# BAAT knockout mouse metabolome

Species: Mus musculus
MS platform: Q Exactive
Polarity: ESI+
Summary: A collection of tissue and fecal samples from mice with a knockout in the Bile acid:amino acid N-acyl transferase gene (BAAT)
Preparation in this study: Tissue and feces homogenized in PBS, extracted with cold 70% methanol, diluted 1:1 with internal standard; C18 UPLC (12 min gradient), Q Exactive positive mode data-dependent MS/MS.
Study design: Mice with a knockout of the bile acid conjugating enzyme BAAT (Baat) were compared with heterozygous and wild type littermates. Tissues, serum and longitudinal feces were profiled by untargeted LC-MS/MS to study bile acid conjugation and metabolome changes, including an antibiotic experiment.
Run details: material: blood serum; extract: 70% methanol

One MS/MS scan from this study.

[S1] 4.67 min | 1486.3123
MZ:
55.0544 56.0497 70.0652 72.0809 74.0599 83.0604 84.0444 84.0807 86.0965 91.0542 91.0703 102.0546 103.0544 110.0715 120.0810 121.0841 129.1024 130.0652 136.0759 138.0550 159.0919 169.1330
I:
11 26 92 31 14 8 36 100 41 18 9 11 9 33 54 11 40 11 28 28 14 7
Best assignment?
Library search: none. No confident formula. Low-mass fragments fit 159.0919 C10H11N2+, 138.0550 C7H8NO2+, 136.0759 C8H10NO+, 130.0652 C9H8N+, 129.1024 C6H13N2O+, 120.0810 C8H10N+, 110.0715 C5H8N3+, 103.0544 C8H7+, 102.0546 C4H8NO2+, 91.0542 C7H7+, 86.0965 C5H12N+, 84.0807 C5H10N+, 84.0444 C4H6NO+, 83.0604 C4H7N2+, 74.0599 C3H8NO+, 72.0809 C4H10N+, 70.0652 C4H8N+, 56.0497 C3H6N+, 55.0544 C4H7+. Often a marker: 136.0759 (tyrosine immonium), 120.0810 (phenylalanine immonium), 110.0715 (histidine immonium); isomers are possible.
